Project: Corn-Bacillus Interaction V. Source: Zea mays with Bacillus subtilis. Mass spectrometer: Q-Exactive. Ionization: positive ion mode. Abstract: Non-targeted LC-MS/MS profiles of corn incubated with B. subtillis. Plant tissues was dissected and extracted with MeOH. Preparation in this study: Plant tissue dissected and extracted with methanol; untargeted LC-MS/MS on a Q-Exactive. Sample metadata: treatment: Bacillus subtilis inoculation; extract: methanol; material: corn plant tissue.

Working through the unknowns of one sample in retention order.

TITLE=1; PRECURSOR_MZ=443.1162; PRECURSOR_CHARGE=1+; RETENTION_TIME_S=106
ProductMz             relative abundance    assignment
96.0193               8.87
113.0222              8.58
128.0460              10.17
157.0474              14.06                 C5H10NaO4+
158.0554              11.29
161.0210              37.79                 C7H6NaO3+
169.0493              8.57                  C8H9O4+
177.0182              9.98                  C9H5O4+
185.0421              36.96                 C6H10NaO5+
186.0496              30.10
192.0291              12.41
193.0473              43.90                 C8H10NaO4+
201.0370              25.34                 C6H10NaO6+
274.0659              17.58
324.0871              10.04
412.0989              19.31                 C16H21NaO11+•
413.1108              10.12
443.1162              100.00                precursor
Call: C17H24NaO12+; most likely C17H24O12 as [M+Na]+. No structure assigned.

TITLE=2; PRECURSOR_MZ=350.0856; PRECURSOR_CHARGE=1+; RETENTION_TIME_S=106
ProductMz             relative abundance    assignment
83.0499               2.23                  C5H7O+
85.0295               1.94                  C4H5O2+
155.1080              1.84
185.0449              10.47                 C8H9O5+
188.0319              15.42                 C8H7NNaO3+
319.1322              2.25
350.0851              100.00                precursor
Call: Tentative composition C14H17NNaO8+. A better scan would help confirm this.

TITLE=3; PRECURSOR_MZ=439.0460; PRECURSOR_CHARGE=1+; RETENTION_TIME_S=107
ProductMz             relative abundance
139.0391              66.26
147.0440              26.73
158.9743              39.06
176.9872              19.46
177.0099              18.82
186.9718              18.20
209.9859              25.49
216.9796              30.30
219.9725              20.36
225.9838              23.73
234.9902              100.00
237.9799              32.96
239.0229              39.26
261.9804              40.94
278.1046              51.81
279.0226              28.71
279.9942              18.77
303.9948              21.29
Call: Likely inorganic or metal-containing ion.
